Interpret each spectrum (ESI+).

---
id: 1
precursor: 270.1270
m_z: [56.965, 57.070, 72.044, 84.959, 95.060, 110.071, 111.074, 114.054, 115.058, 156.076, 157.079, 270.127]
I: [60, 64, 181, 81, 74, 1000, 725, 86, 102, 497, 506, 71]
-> Likely N-Acetyl-L-carnosine, CC(=O)NCCC(=O)NC(Cc1cnc[nH]1)C(=O)O (C11H16N4O4, [M+H]+). What was isolated is the M+1 isotope of that ion. Estimated probability 0.85. Elutes at 108 s.

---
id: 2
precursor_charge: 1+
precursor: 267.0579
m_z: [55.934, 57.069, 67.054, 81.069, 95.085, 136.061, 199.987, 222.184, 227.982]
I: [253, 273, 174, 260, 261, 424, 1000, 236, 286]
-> The ion is C9H12N2NaO6+. Another ion of the same compound would help confirm this. Some main peaks are unassigned, so the spectrum may be mixed. Elutes at 110 s.

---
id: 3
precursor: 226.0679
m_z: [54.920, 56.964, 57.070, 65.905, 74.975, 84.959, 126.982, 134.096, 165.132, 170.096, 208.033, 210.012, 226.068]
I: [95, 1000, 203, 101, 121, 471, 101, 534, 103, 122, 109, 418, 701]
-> The ion is C8H13NNaO5+. Another ion of the same compound would help confirm this. Elutes at 130 s.

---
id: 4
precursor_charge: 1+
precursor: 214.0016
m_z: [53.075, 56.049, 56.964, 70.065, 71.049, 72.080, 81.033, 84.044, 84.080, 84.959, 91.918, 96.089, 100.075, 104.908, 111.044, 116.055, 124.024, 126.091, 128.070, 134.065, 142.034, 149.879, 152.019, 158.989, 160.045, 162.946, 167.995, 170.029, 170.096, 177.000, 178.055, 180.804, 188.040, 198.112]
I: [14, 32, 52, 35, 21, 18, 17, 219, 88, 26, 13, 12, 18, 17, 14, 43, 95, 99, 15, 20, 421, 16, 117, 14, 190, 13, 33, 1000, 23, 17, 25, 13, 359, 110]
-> Reads as calcium adduct ion (CaC6H8NO5+). This scan alone may not settle the call. Estimated probability 0.78. Elutes at 135 s.

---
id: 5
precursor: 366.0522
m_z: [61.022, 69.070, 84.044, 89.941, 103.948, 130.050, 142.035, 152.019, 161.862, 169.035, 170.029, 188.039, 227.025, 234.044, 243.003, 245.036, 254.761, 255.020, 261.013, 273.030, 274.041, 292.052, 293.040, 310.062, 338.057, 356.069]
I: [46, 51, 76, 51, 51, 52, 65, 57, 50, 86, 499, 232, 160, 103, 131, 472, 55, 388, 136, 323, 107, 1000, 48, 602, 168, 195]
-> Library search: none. No confident formula. Losses from the precursor: CO to 338.057, C2H2O3 to 292.052. Small ions: 84.044 C4H6NO+, 69.070 C5H9+. Elutes at 135 s.

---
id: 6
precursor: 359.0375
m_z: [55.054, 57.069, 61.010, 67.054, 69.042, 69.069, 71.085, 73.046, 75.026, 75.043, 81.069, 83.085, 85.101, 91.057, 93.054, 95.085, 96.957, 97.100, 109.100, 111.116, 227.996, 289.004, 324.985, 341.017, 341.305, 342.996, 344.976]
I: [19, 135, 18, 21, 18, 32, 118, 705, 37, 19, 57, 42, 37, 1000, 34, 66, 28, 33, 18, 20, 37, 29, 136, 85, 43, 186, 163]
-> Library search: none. No confident formula. Small ions: 95.085 C7H11+, 81.069 C6H9+, 71.085 C5H11+, 57.069 C4H9+. Elutes at 114 s.

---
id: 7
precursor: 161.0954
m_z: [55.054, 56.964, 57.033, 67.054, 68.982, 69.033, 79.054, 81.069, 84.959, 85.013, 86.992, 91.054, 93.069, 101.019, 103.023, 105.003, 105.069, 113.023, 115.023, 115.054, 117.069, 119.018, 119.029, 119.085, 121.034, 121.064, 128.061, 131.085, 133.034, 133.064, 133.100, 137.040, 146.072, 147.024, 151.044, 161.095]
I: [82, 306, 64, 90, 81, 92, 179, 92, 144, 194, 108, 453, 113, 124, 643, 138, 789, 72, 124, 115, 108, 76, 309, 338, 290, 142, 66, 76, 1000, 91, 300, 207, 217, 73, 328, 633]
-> The ion is C11H13O+. Elutes at 128 s.

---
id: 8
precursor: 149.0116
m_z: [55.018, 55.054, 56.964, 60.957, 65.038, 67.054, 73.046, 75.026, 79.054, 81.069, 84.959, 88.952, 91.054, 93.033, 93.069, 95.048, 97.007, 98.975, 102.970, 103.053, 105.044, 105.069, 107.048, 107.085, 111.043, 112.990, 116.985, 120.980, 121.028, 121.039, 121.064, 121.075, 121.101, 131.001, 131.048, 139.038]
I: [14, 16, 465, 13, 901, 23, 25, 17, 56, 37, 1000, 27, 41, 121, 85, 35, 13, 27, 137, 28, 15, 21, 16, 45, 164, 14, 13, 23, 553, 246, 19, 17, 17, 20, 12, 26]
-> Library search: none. No confident formula. Losses from the precursor: C2H6O to 102.970. Elutes at 126 s.

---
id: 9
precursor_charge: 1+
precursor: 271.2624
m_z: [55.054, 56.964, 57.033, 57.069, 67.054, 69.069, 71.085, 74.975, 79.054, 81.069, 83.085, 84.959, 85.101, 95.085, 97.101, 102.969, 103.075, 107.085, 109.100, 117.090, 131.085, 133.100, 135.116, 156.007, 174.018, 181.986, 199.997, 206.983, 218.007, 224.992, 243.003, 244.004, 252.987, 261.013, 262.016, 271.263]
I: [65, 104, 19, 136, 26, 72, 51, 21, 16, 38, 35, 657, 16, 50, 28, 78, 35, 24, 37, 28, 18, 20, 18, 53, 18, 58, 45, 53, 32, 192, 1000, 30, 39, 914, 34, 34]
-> Best ion formula, uncertain: C17H35O2+. This spectrum alone may not be enough to confirm it. Some main peaks are unassigned, so the spectrum may be mixed. Elutes at 129 s.

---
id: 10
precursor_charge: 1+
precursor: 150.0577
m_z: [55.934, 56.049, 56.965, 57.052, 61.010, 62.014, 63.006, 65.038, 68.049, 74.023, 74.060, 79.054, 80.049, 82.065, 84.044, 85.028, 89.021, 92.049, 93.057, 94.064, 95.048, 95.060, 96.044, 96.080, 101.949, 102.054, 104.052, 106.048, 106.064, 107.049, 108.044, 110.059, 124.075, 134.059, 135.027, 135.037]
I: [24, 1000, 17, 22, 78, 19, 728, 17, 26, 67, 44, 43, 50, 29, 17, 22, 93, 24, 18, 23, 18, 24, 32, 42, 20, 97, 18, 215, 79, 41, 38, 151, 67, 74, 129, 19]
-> Likely Methionine, CSCCC(N)C(=O)O (C5H11NO2S, [M+H]+). Some main peaks are unassigned, so the spectrum may be mixed. Elutes at 116 s.

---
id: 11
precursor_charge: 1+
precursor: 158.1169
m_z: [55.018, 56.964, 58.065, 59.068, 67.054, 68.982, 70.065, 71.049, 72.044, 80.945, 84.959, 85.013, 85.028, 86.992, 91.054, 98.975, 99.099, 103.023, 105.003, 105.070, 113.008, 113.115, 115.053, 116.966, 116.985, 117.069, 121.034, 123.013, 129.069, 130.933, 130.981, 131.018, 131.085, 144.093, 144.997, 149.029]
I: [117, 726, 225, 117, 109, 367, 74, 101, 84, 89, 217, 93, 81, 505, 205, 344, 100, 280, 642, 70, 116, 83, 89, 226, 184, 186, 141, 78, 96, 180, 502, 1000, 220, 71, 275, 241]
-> Best ion formula, uncertain: C8H16NO2+. This scan alone may not settle the call. Some main peaks are unassigned, so the spectrum may be mixed. Elutes at 108 s.

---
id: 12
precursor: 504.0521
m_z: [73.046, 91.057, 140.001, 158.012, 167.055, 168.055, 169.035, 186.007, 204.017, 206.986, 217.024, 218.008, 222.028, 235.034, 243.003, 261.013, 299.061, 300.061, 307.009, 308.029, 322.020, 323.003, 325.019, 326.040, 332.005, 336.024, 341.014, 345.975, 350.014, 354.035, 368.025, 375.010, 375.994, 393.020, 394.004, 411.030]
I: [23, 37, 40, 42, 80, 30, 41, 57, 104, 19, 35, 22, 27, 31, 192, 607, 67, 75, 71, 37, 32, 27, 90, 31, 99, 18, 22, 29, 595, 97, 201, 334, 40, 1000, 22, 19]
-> Likely siloxane background ion. This scan alone may not settle the call. Estimated probability 0.93. Elutes at 133 s.

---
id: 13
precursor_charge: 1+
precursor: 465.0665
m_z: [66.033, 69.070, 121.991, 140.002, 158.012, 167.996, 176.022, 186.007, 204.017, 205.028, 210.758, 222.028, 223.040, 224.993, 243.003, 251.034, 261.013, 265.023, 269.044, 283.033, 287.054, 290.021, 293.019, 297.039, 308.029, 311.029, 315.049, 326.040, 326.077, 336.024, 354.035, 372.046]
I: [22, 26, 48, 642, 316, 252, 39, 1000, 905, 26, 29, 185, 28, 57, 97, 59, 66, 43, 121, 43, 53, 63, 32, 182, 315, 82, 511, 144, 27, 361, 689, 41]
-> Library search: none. No confident formula. Losses from the precursor: C5H7NO3 to 336.024. Elutes at 135 s.

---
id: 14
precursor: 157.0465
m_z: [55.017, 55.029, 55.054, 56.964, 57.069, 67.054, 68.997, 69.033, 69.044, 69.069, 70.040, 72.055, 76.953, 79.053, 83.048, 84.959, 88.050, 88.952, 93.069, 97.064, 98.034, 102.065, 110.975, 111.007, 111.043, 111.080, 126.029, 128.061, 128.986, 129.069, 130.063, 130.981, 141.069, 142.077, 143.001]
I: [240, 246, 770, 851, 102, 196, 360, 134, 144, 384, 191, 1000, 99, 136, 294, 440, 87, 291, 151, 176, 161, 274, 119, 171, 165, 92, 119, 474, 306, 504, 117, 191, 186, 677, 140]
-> Ion C7H9O4+, likely [M+H]+ of C7H8O4; structure open. Some main peaks are unassigned, so the spectrum may be mixed. Elutes at 117 s.

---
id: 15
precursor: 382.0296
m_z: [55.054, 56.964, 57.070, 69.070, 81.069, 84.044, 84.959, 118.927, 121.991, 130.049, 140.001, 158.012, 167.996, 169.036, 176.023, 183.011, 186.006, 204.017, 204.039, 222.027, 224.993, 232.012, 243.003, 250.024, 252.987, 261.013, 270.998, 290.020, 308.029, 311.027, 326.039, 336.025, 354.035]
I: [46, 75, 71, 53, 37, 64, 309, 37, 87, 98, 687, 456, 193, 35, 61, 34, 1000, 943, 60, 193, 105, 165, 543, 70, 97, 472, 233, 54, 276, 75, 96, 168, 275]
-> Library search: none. No confident formula. Losses from the precursor: CO to 354.035, C2H2O3 to 308.029. Small ions: 130.049 C5H8NO3+, 84.044 C4H6NO+, 69.070 C5H9+, 57.070 C4H9+. Elutes at 134 s.

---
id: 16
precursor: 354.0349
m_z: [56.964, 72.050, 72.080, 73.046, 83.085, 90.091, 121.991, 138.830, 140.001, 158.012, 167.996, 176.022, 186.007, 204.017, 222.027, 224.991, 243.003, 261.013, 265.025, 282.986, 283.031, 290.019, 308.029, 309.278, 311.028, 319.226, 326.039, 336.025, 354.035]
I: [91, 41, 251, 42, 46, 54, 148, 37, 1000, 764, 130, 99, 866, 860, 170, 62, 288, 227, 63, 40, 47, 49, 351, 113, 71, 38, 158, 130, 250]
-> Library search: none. No confident formula. Losses from the precursor: CO to 326.039, CH2O2 to 308.029. Small ions: 90.091 C4H12NO+, 72.080 C4H10N+. Elutes at 135 s.

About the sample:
Sample origin: Homo sapiens
Acquired on: Orbitrap Fusion Lumos
This injection: method: C18 HSS T3, positive mode; material: plasma (NIST SRM 1950); extract: cold ethanol protein precipitation
Study: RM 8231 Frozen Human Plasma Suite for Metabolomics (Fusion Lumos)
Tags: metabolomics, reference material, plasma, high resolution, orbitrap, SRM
